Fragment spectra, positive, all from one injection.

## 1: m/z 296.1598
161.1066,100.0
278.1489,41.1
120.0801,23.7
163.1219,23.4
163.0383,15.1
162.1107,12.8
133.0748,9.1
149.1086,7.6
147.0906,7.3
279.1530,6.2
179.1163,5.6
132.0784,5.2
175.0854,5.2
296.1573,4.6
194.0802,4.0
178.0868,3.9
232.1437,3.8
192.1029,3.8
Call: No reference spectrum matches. Tentative formulas, best first: C14H22N3O4+ (score 0.88, explains 96%). If right, neutral C14H21N3O4, [M+H]+. Assuming C14H22N3O4+: fragments: 278.1489 C14H20N3O3+, 194.0802 C10H12NO3+, 179.1163 C10H15N2O+, 175.0854 C10H11N2O+, 163.1219 C10H15N2+, 163.0383 C9H7O3+, 161.1066 C10H13N2+, 147.0906 C9H11N2+, 133.0748 C8H9N2+, 132.0784 C9H10N+, 120.0801 C8H10N+. Mass differences fit H2O to 278.1489. RT 0.9 min.

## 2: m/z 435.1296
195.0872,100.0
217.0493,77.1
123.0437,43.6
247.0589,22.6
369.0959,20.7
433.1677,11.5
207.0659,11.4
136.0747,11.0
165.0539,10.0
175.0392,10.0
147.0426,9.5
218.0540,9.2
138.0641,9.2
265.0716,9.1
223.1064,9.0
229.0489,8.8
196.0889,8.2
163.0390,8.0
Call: Likely formula C21H22O10 ([M+H]+, ion C21H23O10+). RT 2.2 min.
Peak formulas, by exact mass: 123.0437: C7H7O2+; 147.0426: C9H7O2+; 163.0390: C9H7O3+; 165.0539: C9H9O3+; 175.0392: C10H7O3+; 195.0872: C7H15O6+; 207.0659: C11H11O4+; 217.0493: C12H9O4+; 229.0489: C13H9O4+; 247.0589: C13H11O5+; 265.0716: C13H13O6+; 369.0959: C20H17O7+ (loss of CH6O3)

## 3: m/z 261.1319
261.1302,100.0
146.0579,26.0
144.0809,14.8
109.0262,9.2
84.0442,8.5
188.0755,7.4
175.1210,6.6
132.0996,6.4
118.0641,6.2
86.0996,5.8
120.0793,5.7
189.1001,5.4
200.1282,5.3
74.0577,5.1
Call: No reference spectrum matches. Tentative formulas, best first: C13H17N4O2+ (score 0.10, explains 86%). RT 1.0 min.

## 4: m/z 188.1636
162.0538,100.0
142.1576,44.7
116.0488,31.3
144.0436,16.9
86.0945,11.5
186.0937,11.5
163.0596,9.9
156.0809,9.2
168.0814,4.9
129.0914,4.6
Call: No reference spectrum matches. Formula: undetermined. Mass differences fit CH2O2 to 142.1576. By mass alone: 142.1576 C9H20N+, 86.0945 C5H12N+. RT 1.2 min.

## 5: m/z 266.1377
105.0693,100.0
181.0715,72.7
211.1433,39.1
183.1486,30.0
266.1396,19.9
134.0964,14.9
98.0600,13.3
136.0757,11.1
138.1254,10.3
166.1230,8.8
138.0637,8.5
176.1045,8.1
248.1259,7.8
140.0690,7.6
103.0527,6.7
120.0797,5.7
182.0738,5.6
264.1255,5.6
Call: Best ion formula, uncertain: C14H20NO4+. RT 0.7 min.
Peak formulas, by exact mass: 98.0600: C5H8NO+; 103.0527: C8H7+; 105.0693: C8H9+; 120.0797: C8H10N+; 134.0964: C9H12N+; 136.0757: C8H10NO+; 138.1254: C9H16N+; 140.0690: C7H10NO2+; 166.1230: C10H16NO+; 176.1045: C11H14NO+ (loss of C3H6O3); 248.1259: C14H18NO3+ (loss of H2O); 266.1396: precursor

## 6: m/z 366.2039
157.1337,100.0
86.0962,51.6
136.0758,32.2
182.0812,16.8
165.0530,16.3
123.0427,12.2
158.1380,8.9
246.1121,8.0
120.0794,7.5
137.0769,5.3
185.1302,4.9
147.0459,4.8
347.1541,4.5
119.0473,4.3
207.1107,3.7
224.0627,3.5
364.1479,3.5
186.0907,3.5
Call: Tentatively Ala-Ile-Tyr, CCC(C)C(NC(=O)C(C)N)C(=O)NC(Cc1ccc(O)cc1)C(=O)O or a related isomer (C18H27N3O5, [M+H]+). Likely class: Polypeptides. A better scan would help confirm this. RT 2.8 min.
Possible structures for C18H27N3O5 [M+H]+ (probability): Ile-Ala-Tyr, CCC(C)C(N)C(=O)NC(C)C(=O)NC(Cc1ccc(O)cc1)C(=O)O 15%; Ala-Ile-Tyr, CCC(C)C(NC(=O)C(C)N)C(=O)NC(Cc1ccc(O)cc1)C(=O)O 9%; Leu-Ala-Tyr, CC(C)CC(N)C(=O)NC(C)C(=O)NC(Cc1ccc(O)cc1)C(=O)O 5%; something else 71%
Peak formulas, by exact mass: 86.0962: C5H12N+; 120.0794: C8H10N+; 123.0427: C7H7O2+; 136.0758: C8H10NO+; 157.1337: C8H17N2O+; 165.0530: C9H9O3+; 182.0812: C9H12NO3+; 185.1302: C14H17+; 246.1121: C14H16NO3+

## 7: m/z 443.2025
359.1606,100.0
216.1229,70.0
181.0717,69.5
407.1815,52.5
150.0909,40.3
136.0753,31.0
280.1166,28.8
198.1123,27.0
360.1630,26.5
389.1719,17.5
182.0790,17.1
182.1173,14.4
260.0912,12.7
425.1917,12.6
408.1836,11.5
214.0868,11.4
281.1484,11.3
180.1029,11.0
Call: Likely formula C20H30N2O9 ([M+H]+, ion C20H31N2O9+). RT 0.6 min.
Possible structures for C20H30N2O9 [M+H]+ (probability): CC(C)C(NCC1(O)OCC(O)C(O)C1O)C(=O)NC(Cc1ccc(O)cc1)C(=O)O 18%; CC(C)C(NCC(=O)C(O)C(O)C(O)CO)C(=O)NC(Cc1ccc(O)cc1)C(=O)O (in silico) 10%; something else 72%
Peak formulas, by exact mass: 136.0753: C8H10NO+; 150.0909: C9H12NO+; 180.1029: C10H14NO2+; 182.0790: C9H12NO3+; 182.1173: C10H16NO2+; 198.1123: C10H16NO3+; 214.0868: C13H12NO2+; 216.1229: C10H18NO4+; 280.1166: C14H18NO5+; 281.1484: C14H21N2O4+; 359.1606: C19H23N2O5+ (loss of CH8O4); 389.1719: C20H25N2O6+ (loss of 3 H2O); 407.1815: C20H27N2O7+ (loss of 2 H2O); 425.1917: C20H29N2O8+ (loss of H2O)

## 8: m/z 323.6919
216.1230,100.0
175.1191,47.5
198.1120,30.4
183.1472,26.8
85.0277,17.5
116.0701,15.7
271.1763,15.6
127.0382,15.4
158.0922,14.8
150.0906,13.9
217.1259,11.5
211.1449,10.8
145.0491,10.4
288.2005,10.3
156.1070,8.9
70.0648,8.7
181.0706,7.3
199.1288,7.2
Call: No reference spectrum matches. Formula: undetermined. By mass alone: 116.0701 C5H10NO2+, 70.0648 C4H8N+. RT 0.8 min.

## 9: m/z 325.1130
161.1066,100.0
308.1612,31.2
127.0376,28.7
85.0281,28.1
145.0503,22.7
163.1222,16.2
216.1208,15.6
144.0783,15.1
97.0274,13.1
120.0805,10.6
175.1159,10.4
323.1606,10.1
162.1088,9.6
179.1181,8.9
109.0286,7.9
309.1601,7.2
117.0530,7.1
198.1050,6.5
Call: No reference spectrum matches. Formula: undetermined. Mass differences fit C6H12O6 to 145.0503. By mass alone: 117.0530 C5H9O3+. RT 1.0 min.

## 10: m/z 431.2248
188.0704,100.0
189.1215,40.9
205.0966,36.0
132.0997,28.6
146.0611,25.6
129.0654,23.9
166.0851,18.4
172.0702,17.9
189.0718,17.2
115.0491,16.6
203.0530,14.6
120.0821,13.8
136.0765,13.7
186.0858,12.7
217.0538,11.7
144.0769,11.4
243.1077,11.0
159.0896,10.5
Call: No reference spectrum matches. Formula: undetermined. RT 0.9 min.

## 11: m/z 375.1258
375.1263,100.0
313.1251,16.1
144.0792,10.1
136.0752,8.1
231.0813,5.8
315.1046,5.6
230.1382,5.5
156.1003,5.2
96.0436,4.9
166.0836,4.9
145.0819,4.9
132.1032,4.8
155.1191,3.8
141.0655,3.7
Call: Composition C14H24NaO10+; not identified further. Another ion of the same compound would help confirm this. RT 1.2 min.

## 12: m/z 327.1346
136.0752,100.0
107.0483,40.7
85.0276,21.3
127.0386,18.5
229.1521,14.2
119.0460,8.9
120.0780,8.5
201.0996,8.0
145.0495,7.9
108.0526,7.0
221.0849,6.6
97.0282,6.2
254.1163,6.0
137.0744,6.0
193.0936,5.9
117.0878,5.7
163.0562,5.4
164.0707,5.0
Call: [M+H]+ of C18H18N2O4; probably O=C1NC(Cc2ccc(O)cc2)C(=O)NC1Cc1ccc(O)cc1 or a near isomer. Likely class: Carboxylic acids and derivatives. RT 2.0 min.
Possible structures for C18H18N2O4 [M+H]+ (probability): O=C1NC(Cc2ccc(O)cc2)C(=O)NC1Cc1ccc(O)cc1 78%; something else 22%
Peak formulas, by exact mass: 85.0276: C4H5O2+; 97.0282: C5H5O2+; 107.0483: C7H7O+; 119.0460: C3H7N2O3+; 127.0386: C6H7O3+; 136.0752: C8H10NO+; 145.0495: C6H9O4+; 164.0707: C9H10NO2+; 201.0996: C12H13N2O+; 254.1163: C16H16NO2+ (loss of C2H3NO2)

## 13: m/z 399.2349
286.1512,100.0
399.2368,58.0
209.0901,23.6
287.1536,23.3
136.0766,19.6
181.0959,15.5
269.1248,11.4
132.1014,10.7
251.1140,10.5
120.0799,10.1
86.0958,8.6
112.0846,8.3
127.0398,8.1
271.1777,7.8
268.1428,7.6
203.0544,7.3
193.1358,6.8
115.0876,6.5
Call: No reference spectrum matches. Formula: undetermined. By mass alone: 115.0876 C5H11N2O+, 86.0958 C5H12N+. RT 2.0 min.

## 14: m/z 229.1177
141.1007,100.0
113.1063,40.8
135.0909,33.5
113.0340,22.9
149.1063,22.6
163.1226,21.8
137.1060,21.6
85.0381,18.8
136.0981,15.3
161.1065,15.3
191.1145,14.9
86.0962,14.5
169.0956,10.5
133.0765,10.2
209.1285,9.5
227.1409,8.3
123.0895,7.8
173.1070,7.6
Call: Best ion formula, uncertain: C10H17N2O4+. RT 1.3 min.
Peak formulas, by exact mass: 85.0381: C3H5N2O+; 86.0962: C5H12N+; 113.0340: C4H5N2O2+; 113.1063: C6H13N2+; 123.0895: C7H11N2+; 133.0765: C8H9N2+ (loss of C2H8O4); 135.0909: C8H11N2+ (loss of C2H6O4); 137.1060: C8H13N2+ (loss of C2H4O4); 141.1007: C7H13N2O+ (loss of C3H4O3); 149.1063: C9H13N2+ (loss of CH4O4); 169.0956: C8H13N2O2+ (loss of C2H4O2)

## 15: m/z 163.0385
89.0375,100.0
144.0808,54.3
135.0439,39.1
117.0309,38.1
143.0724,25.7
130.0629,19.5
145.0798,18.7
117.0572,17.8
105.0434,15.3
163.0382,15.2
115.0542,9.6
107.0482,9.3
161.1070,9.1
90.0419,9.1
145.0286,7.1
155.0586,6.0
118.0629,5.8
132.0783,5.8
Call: Best ion formula, uncertain: C9H7O3+. RT 1.3 min.

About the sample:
Source given for the study: food metagenome
Acquired on: maXis
Sample metadata: food category: food_source_plant; extract: ethanol-water (19:1); material: Chocolate_syrup_thin_type; setting: solid material, frozen; method: C18 reverse phase UHPLC, ESI positive, Bruker maXis impact HD
Project: GFOP - Food - Beverage - Data set 1
Keywords: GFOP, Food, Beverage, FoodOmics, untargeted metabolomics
